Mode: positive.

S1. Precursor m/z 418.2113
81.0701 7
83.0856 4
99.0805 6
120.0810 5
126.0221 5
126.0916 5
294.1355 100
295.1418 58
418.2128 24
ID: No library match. No confident formula. Small ions: 120.0810 C8H10N+, 81.0701 C6H9+. RT 3.5 min.

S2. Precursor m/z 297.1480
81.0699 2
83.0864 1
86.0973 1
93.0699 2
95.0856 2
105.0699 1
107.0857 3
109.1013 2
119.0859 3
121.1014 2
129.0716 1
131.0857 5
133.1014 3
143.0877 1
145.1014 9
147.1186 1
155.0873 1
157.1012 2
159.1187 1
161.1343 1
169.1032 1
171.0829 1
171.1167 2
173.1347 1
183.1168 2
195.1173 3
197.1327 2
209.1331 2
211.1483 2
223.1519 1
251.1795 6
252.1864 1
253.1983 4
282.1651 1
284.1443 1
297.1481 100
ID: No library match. No confident formula. Losses from the precursor: C3H2O3 to 211.1483. Small ions: 171.1167 C13H15+, 157.1012 C12H13+, 145.1014 C11H13+, 133.1014 C10H13+, 131.0857 C10H11+, 121.1014 C9H13+, 119.0859 C9H11+, 109.1013 C8H13+, 107.0857 C8H11+, 105.0699 C8H9+, 95.0856 C7H11+, 93.0699 C7H9+, 86.0973 C5H12N+, 83.0864 C6H11+, 81.0699 C6H9+. RT 3.5 min.

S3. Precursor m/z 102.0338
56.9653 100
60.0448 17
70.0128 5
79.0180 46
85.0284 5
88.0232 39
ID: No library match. No confident formula. RT 3.4 min.

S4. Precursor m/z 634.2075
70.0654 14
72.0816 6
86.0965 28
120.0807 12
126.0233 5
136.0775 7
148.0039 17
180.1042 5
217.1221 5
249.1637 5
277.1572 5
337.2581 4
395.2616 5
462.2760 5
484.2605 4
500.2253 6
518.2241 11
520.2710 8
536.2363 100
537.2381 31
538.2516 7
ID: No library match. No confident formula. Small ions: 120.0807 C8H10N+, 86.0965 C5H12N+, 72.0816 C4H10N+, 70.0654 C4H8N+. Possible markers: 86.0965 (leucine or isoleucine immonium). RT 3.4 min.

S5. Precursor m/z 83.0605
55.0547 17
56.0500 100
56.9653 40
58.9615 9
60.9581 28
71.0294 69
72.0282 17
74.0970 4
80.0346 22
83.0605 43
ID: The ion is C4H7N2+. A better scan would help confirm this. Much of the strong signal is not assigned to this ion. RT 3.5 min.

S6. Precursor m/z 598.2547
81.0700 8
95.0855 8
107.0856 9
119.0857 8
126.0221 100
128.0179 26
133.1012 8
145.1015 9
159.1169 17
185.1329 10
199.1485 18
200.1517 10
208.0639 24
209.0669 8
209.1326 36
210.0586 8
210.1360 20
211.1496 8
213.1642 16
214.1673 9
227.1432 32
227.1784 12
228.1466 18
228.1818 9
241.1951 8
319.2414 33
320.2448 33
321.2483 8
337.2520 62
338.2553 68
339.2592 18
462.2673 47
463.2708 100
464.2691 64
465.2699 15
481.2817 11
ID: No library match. No confident formula. Small ions: 159.1169 C12H15+, 145.1015 C11H13+, 133.1012 C10H13+, 119.0857 C9H11+, 107.0856 C8H11+, 95.0855 C7H11+, 81.0700 C6H9+. RT 3.5 min.

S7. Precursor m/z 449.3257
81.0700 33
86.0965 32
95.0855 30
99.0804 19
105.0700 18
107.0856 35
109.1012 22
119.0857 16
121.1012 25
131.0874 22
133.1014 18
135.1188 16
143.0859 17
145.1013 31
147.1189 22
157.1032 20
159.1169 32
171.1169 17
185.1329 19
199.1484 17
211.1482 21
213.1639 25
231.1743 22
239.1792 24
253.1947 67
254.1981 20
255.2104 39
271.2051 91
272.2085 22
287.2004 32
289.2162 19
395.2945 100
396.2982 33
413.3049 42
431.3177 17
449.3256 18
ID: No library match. No confident formula. Losses from the precursor: 2 H2O to 413.3049, 3 H2O to 395.2945. Small ions: 171.1169 C13H15+, 159.1169 C12H15+, 145.1013 C11H13+, 143.0859 C11H11+, 133.1014 C10H13+, 121.1012 C9H13+, 119.0857 C9H11+, 109.1012 C8H13+, 107.0856 C8H11+, 105.0700 C8H9+, 95.0855 C7H11+, 86.0965 C5H12N+, 81.0700 C6H9+. Possible markers: 86.0965 (leucine or isoleucine immonium). RT 3.5 min.

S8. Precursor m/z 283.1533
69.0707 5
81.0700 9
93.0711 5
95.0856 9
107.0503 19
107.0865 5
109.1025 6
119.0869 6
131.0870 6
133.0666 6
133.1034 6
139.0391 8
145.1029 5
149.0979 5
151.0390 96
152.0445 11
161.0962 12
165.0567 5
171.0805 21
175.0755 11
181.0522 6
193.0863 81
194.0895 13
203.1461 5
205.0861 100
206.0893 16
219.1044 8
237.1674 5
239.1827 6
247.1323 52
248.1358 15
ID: Likely formula C15H22O5 ([M+H]+, ion C15H23O5+). (p = 0.86). RT 3.4 min.
Peak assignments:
- 247.1323 = C15H19O3+ loss of 2 H2O
- 205.0861 = C12H13O3+ loss of C3H10O2
- 193.0863 = C11H13O3+ loss of C4H10O2
- 171.0805 = C12H11O+ loss of C3H12O4
- 161.0962 = C11H13O+ loss of C4H10O4
- 151.0390 = C8H7O3+ loss of C7H16O2
- 139.0391 = C7H7O3+ loss of C8H16O2
- 107.0865 = C8H11+ loss of C7H12O5
- 107.0503 = C7H7O+ loss of C8H16O4
- 95.0856 = C7H11+ loss of C8H12O5
- 81.0700 = C6H9+
- 69.0707 = C5H9+

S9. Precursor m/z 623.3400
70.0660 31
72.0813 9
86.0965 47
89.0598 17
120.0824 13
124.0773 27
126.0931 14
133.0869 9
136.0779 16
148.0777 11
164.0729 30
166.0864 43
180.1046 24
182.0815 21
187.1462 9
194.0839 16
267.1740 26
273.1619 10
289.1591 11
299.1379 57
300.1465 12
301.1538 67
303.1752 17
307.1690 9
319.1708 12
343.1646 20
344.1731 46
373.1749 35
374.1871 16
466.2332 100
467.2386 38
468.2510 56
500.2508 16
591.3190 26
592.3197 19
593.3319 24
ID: Ion formula probably C34H47N4O7+. A better scan would help confirm this. (p = 0.80). RT 3.4 min.
Peak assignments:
- 593.3319 = C33H45N4O6+ loss of CH2O
- 591.3190 = C33H43N4O6+ loss of CH4O
- 500.2508 = C27H36N2O7+•
- 466.2332 = C26H32N3O5+ loss of C8H15NO2
- 374.1871 = C23H24N3O2+
- 373.1749 = C20H25N2O5+
- 344.1731 = C19H24N2O4+•
- 343.1646 = C19H23N2O4+
- 319.1708 = C22H23O2+
- 307.1690 = C21H23O2+
- 303.1752 = C22H23O+
- 301.1538 = C17H21N2O3+
- 300.1465 = C17H20N2O3+•
- 299.1379 = C17H19N2O3+
- 289.1591 = C21H21O+
- 267.1740 = C19H23O+
- 194.0839 = C13H10N2+•
- 182.0815 = C9H12NO3+
- 166.0864 = C9H12NO2+
- 86.0965 = C5H12N+
- 72.0813 = C4H10N+
- 70.0660 = C4H8N+

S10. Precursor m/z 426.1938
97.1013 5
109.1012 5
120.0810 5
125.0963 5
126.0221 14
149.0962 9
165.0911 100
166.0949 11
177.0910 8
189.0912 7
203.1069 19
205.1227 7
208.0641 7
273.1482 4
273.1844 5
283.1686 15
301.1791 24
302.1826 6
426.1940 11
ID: Likely formula C21H31NO6S ([M+H]+, ion C21H32NO6S+). (p = 0.83). RT 3.4 min.
Peak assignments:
- 426.1940 = C21H32NO6S+ precursor
- 301.1791 = C19H25O3+ loss of C2H7NO3S
- 283.1686 = C19H23O2+ loss of C2H9NO4S
- 273.1844 = C18H25O2+ loss of C3H7NO4S
- 273.1482 = C17H21O3+ loss of C4H11NO3S
- 208.0641 = C7H14NO4S+
- 205.1227 = C13H17O2+
- 203.1069 = C13H15O2+
- 189.0912 = C12H13O2+
- 177.0910 = C11H13O2+
- 165.0911 = C10H13O2+
- 149.0962 = C10H13O+
- 126.0221 = C2H8NO3S+
- 125.0963 = C8H13O+
- 120.0810 = C8H10N+
- 109.1012 = C8H13+
- 97.1013 = C7H13+

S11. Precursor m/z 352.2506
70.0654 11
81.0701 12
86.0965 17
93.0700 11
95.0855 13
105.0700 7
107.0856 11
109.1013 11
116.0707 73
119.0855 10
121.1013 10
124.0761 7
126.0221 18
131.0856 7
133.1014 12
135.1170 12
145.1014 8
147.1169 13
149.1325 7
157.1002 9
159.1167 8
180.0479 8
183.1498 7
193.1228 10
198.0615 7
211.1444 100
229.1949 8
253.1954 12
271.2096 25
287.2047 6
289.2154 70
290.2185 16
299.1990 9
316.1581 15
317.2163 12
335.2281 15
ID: Ion formula probably C20H34NO4+. (p = 0.58). RT 3.4 min.
Peak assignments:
- 299.1990 = C20H27O2+ loss of 2 H2O + NH3
- 289.2154 = C19H29O2+ loss of CH5NO2
- 253.1954 = C19H25+ loss of CH9NO4
- 229.1949 = C17H25+ loss of C3H9NO4
- 193.1228 = C12H17O2+ loss of C8H17NO2
- 159.1167 = C12H15+ loss of C8H19NO4
- 157.1002 = C12H13+ loss of C8H21NO4
- 149.1325 = C11H17+
- 147.1169 = C11H15+
- 145.1014 = C11H13+
- 135.1170 = C10H15+
- 133.1014 = C10H13+
- 131.0856 = C10H11+
- 121.1013 = C9H13+
- 119.0855 = C9H11+
- 109.1013 = C8H13+
- 107.0856 = C8H11+
- 105.0700 = C8H9+
- 95.0855 = C7H11+
- 93.0700 = C7H9+
- 81.0701 = C6H9+

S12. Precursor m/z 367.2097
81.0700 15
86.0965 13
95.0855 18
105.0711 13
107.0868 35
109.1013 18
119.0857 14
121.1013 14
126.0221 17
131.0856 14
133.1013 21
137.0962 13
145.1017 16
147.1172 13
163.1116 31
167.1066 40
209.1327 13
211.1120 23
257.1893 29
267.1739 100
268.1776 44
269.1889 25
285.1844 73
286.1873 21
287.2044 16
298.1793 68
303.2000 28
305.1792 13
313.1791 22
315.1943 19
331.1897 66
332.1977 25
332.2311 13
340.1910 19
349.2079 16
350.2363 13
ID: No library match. No confident formula. Losses from the precursor: 2 H2O to 331.1897, 3 H2O to 313.1791. Small ions: 147.1172 C11H15+, 145.1017 C11H13+, 133.1013 C10H13+, 131.0856 C10H11+, 121.1013 C9H13+, 119.0857 C9H11+, 109.1013 C8H13+, 95.0855 C7H11+, 86.0965 C5H12N+, 81.0700 C6H9+. RT 3.4 min.

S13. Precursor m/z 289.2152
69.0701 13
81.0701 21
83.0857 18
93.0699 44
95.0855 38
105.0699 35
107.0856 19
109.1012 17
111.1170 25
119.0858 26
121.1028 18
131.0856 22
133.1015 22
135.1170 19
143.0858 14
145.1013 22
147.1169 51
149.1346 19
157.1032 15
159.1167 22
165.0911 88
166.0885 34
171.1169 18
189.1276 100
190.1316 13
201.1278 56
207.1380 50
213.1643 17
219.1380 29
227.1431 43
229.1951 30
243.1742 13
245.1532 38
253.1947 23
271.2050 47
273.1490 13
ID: Ion formula probably C19H29O2+. A better scan would help confirm this. (p = 0.68). RT 3.4 min.
Peak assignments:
- 271.2050 = C19H27O+ loss of H2O
- 253.1947 = C19H25+ loss of 2 H2O
- 245.1532 = C16H21O2+ loss of C3H8
- 243.1742 = C17H23O+ loss of C2H6O
- 229.1951 = C17H25+ loss of C2H4O2
- 227.1431 = C16H19O+ loss of C3H10O
- 219.1380 = C14H19O2+ loss of C5H10
- 213.1643 = C16H21+ loss of C3H8O2
- 207.1380 = C13H19O2+ loss of C6H10
- 201.1278 = C14H17O+ loss of C5H12O
- 189.1276 = C13H17O+ loss of C6H12O
- 171.1169 = C13H15+ loss of C6H14O2
- 165.0911 = C10H13O2+ loss of C9H16
- 159.1167 = C12H15+ loss of C7H14O2
- 147.1169 = C11H15+ loss of C8H14O2
- 145.1013 = C11H13+ loss of C8H16O2
- 143.0858 = C11H11+ loss of C8H18O2
- 135.1170 = C10H15+ loss of C9H14O2
- 133.1015 = C10H13+ loss of C9H16O2
- 131.0856 = C10H11+ loss of C9H18O2
- 119.0858 = C9H11+ loss of C10H18O2
- 111.1170 = C8H15+ loss of C11H14O2
- 109.1012 = C8H13+ loss of C11H16O2
- 107.0856 = C8H11+ loss of C11H18O2
- 105.0699 = C8H9+ loss of C11H20O2
- 95.0855 = C7H11+ loss of C12H18O2
- 93.0699 = C7H9+ loss of C12H20O2
- 83.0857 = C6H11+
- 81.0701 = C6H9+
- 69.0701 = C5H9+

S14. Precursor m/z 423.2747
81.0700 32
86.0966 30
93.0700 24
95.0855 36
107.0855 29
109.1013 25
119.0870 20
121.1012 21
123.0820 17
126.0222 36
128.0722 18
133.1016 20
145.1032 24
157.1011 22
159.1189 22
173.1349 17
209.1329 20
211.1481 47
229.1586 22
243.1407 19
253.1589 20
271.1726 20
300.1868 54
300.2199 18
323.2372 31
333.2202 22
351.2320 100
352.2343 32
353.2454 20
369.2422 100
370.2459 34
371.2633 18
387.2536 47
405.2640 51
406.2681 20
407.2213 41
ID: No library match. Candidate ion formulas, none certain: C25H35N4O2+ (82% of fragment height). Losses from the precursor: H2O to 405.2640, 2 H2O to 387.2536, 3 H2O to 369.2422. Small ions: 157.1011 C12H13+, 133.1016 C10H13+, 121.1012 C9H13+, 109.1013 C8H13+, 107.0855 C8H11+, 95.0855 C7H11+, 93.0700 C7H9+, 86.0966 C5H12N+, 81.0700 C6H9+. Possible markers: 86.0966 (leucine or isoleucine immonium). RT 3.5 min.

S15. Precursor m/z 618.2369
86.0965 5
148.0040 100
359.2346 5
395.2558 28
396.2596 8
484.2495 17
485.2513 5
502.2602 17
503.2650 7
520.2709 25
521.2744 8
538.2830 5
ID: [M+Na]+ of C26H45NO10S2; a weak lead is 3-Sulfocholyltaurine, CC(CCC(=O)NCCS(=O)(=O)O)C1CCC2C3C(O)CC4CC(OS(=O)(=O)O)CCC4(C)C3CC(O)C12C or something close to it. Likely class: Steroids and steroid derivatives. (p = 0.52). RT 3.4 min.
Ranked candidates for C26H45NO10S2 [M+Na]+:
- 3-Sulfocholyltaurine, CC(CCC(=O)NCCS(=O)(=O)O)C1CCC2C3C(O)CC4CC(OS(=O)(=O)O)CCC4(C)C3CC(O)C12C, p=0.14
- CC(CCC(=O)NCCS(=O)(=O)O)C1CCC2C3C(OS(=O)(=O)O)CC4CC(O)CCC4(C)C3CC(O)C12C, p=0.09
- CC(CCC(=O)NCCS(=O)(=O)O)C1CCC2C3C(OS(=O)(=O)O)C(O)C4CC(O)CCC4(C)C3CCC12C, p=0.07
- none of these, p=0.70
Peak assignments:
- 538.2830 = C26H45NNaO7S+ loss of SO3
- 520.2709 = C26H43NNaO6S+ loss of H2O4S
- 86.0965 = C5H12N+

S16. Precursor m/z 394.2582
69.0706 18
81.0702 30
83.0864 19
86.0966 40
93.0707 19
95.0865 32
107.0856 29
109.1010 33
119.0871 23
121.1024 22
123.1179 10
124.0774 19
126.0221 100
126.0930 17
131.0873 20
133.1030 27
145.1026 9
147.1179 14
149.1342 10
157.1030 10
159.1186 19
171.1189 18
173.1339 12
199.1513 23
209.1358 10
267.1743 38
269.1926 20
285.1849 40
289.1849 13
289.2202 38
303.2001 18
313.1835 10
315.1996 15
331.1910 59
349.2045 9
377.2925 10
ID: The ion is C22H36NO5+. A better scan would help confirm this. (p = 0.93). RT 3.4 min.
Peak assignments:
- 331.1910 = C20H27O4+ loss of C2H9NO
- 303.2001 = C22H25N+•
- 285.1849 = C19H25O2+ loss of C3H11NO3
- 267.1743 = C19H23O+ loss of C3H13NO4
- 147.1179 = C11H15+
- 123.1179 = C9H15+
- 121.1024 = C9H13+
- 109.1010 = C8H13+
- 107.0856 = C8H11+
- 95.0865 = C7H11+
- 93.0707 = C7H9+
- 83.0864 = C6H11+
- 81.0702 = C6H9+
- 69.0706 = C5H9+

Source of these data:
Organism: Mus musculus
Instrument: Q-Exactive
Preparation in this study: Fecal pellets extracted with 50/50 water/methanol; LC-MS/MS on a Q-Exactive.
Setting: In chamber
Medium: high-fat diet
Treatment: intermittent hypoxia (IHH)
Time: collection 2
Genotype: LDLR knockout
Material: feces
Extract: 50/50 water/methanol
Cage: 5
Dose: 6 weeks
Latitude and longitude as deposited: 32.84 N, 117.26 W
Project: Mouse Fecal Metabolites
Repository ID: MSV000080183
